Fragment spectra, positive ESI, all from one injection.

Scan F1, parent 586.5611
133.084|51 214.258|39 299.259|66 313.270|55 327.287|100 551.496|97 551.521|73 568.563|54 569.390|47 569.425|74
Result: No confident formula. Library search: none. Retention time: 11.9 min.

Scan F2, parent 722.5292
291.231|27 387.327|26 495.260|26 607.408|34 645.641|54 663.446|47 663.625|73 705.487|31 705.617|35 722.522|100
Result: No confident formula. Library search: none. Retention time: 11.9 min.

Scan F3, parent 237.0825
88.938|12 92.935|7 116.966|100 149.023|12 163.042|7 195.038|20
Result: Likely calcium adduct ion: CaC8H21O3S+. Estimated probability 0.93. Retention time: 11.9 min.

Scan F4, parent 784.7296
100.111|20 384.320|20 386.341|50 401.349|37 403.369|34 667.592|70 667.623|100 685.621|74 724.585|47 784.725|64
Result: Small ions: 100.111 C6H14N+. No confident formula. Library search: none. Retention time: 11.9 min.

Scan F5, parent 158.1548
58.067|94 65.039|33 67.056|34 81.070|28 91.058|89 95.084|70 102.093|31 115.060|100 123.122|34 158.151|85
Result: Losses from the precursor: C4H8 to 102.093. Small ions: 102.093 C5H12NO+. No confident formula. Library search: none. Retention time: 11.9 min.

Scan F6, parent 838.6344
578.567|8[C39H73NNa+] 665.602|9 667.611|100 703.630|9
Result: Likely the lipid HexCer 40:1;O4 (C46H89NO10, [M+Na]+). Another ion of the same compound would help confirm this. Estimated probability 0.75. Retention time: 11.9 min.

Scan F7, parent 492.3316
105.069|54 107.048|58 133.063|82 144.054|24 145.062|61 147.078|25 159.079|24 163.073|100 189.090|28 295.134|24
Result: No confident formula. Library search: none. Retention time: 12.0 min.

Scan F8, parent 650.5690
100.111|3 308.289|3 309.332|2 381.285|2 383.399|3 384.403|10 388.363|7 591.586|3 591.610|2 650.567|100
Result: The ion is C38H77NNaO5+. Another ion of the same compound would help confirm this. Retention time: 12.0 min.

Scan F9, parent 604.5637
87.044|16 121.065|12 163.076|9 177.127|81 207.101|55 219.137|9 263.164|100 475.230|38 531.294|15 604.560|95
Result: Ranked ion formulas (unconfirmed): C39H74NO3+ (65% of fragment height). If C39H74NO3+: main product ions: 263.164 C16H23O3+, 219.137 C14H19O2+, 207.101 C12H15O3+, 177.127 C12H17O+, 163.076 C10H11O2+, 121.065 C8H9O+, 87.044 C4H7O2+. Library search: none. Retention time: 12.3 min.

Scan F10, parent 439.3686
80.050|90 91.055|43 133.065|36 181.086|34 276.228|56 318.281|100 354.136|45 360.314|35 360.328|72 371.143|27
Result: Small ions: 91.055 C7H7+, 80.050 C5H6N+. Ranked ion formulas (unconfirmed): C29H47N2O+ (52% of fragment height). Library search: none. Retention time: 12.5 min.

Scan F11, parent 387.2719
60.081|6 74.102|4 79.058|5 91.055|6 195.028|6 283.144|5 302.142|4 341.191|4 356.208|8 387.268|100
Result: Small ions: 60.081 C3H10N+. No confident formula. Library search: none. Retention time: 12.5 min.

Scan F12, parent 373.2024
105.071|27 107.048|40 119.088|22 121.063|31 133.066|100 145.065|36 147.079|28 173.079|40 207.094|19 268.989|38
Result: Best ion formula, uncertain: C22H29O5+. Another ion of the same compound would help confirm this. Retention time: 12.5 min.

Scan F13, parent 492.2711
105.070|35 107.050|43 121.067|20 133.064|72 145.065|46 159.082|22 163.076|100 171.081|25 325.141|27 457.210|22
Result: Small ions: 107.050 C7H7O+, 105.070 C8H9+. No confident formula. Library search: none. Retention time: 12.5 min.

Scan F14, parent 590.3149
89.062|9 133.085|6 155.070|7[C8H11O3+] 173.081|17[C8H13O4+] 291.233|11[C19H31O2+] 373.186|22[C18H29O8+] 501.251|9[C28H37O8+ (loss of H11NO4)] 573.289|100[C28H45O12+ (loss of NH3)] 573.398|27 590.314|40[precursor]
Result: C28H48NO12+; most likely C28H44O12 as [M+NH4]+. No structure assigned. Estimated probability 0.89. Retention time: 12.6 min.
Possible structures for C28H44O12 [M+NH4]+ (probability): O=C1CCCCC(=O)OCCCCOC(=O)CCC(=O)OCCCCOC(=O)CCCCC(=O)OCCCCO1 (in silico): 0.11; none of these: 0.89

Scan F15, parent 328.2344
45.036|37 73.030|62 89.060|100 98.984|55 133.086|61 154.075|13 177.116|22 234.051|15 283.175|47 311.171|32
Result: Small ions: 89.060 C4H9O2+. No confident formula. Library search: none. Retention time: 12.6 min.

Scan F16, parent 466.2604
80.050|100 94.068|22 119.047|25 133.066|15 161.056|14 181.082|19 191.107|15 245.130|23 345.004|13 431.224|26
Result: Losses from the precursor: H2O + NH3 to 431.224. Small ions: 80.050 C5H6N+. No confident formula. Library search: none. Retention time: 12.8 min.

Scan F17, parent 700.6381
355.301|5[C25H39O+] 384.324|46 386.339|7[C21H44N3O3+] 401.352|35[C26H45N2O+] 664.596|7 665.596|100[C44H77N2O2+ (loss of H2O + NH3)] 682.627|6[C44H80N3O2+ (loss of H2O)] 683.605|24
Result: Best ion formula, uncertain: C44H82N3O3+. Estimated probability 0.54. Retention time: 12.8 min.

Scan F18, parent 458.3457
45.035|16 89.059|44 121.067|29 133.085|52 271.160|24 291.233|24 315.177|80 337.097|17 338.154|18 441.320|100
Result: Losses from the precursor: NH3 to 441.320. Small ions: 89.059 C4H9O2+. No confident formula. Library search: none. Retention time: 12.9 min.

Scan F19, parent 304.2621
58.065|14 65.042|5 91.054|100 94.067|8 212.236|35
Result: Small ions: 91.054 C7H7+, 58.065 C3H8N+. No confident formula. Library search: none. Retention time: 13.2 min.

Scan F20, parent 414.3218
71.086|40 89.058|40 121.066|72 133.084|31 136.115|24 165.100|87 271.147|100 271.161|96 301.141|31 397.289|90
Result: Best ion formula, uncertain: C23H44NO5+. Retention time: 13.2 min.

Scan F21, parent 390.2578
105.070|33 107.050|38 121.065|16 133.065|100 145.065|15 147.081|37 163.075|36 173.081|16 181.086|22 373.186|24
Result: Small ions: 105.070 C8H9+. No confident formula. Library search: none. Retention time: 13.3 min.

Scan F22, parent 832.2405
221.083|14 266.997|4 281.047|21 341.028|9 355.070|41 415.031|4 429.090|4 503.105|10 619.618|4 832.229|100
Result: Reads as siloxane background ion. Estimated probability 0.95. Retention time: 13.3 min.

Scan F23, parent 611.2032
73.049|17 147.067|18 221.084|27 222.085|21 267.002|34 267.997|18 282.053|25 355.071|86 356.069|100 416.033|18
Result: Reads as siloxane background ion. Estimated probability 0.95. Retention time: 13.3 min.

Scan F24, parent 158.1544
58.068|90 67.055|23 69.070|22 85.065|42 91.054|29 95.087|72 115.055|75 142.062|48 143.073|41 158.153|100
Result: Best ion formula, uncertain: C9H20NO+. Retention time: 13.4 min.

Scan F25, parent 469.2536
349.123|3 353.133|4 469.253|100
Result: Best ion formula, uncertain: C26H38NaO6+. Another ion of the same compound would help confirm this. Retention time: 13.4 min.

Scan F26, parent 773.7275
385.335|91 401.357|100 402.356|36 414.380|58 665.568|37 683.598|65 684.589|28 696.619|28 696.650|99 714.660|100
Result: No confident formula. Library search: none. Retention time: 13.5 min.

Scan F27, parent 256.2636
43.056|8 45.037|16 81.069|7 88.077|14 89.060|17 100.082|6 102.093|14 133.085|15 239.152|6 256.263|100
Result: C16H34NO+; most likely C16H33NO as [M+H]+. No structure assigned. Retention time: 13.6 min.

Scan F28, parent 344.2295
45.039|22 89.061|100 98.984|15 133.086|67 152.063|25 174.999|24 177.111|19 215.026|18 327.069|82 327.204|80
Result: Losses from the precursor: NH3 to 327.204. Small ions: 89.061 C4H9O2+. No confident formula. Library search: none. Retention time: 13.6 min.

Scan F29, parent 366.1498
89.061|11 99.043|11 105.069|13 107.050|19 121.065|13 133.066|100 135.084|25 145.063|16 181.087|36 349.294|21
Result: Small ions: 107.050 C7H7O+. Ranked ion formulas (unconfirmed): C13H24N3O9+ (72% of fragment height). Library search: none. Retention time: 13.8 min.

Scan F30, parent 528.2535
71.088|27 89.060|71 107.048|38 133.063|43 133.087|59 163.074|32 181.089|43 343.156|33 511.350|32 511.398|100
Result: Small ions: 89.060 C4H9O2+. No confident formula. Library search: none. Retention time: 13.8 min.

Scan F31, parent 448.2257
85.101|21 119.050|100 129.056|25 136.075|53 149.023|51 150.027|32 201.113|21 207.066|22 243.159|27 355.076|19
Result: Small ions: 85.101 C6H13+. No confident formula. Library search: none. Retention time: 13.8 min.

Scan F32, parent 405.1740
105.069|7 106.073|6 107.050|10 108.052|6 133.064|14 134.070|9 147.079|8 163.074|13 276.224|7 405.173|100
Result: Small ions: 107.050 C7H7O+. No confident formula. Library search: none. Retention time: 14.0 min.

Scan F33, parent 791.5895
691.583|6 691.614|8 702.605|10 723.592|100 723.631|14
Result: Best ion formula, uncertain: C42H84N2O9P+. Estimated probability 0.50. Retention time: 14.0 min.

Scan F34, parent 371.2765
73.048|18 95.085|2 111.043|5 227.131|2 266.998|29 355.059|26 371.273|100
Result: Reads as siloxane background ion. Estimated probability 0.95. Retention time: 14.0 min.

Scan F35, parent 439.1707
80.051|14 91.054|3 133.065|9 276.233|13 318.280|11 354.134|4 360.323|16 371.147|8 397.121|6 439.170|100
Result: Small ions: 91.054 C7H7+, 80.051 C5H6N+. No confident formula. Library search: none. Retention time: 14.1 min.

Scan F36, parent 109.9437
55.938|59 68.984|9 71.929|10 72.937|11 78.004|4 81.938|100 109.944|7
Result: Reads as inorganic or metal-containing ion. Estimated probability 0.80. Retention time: 14.3 min.

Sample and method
Source given for the study: unidentified soil organisms
Mass spectrometer: TripleTOF 5600
Method: positive mode, TripleTOF 5600
Material: soil
Data set: Nitrogen deposition soil samples
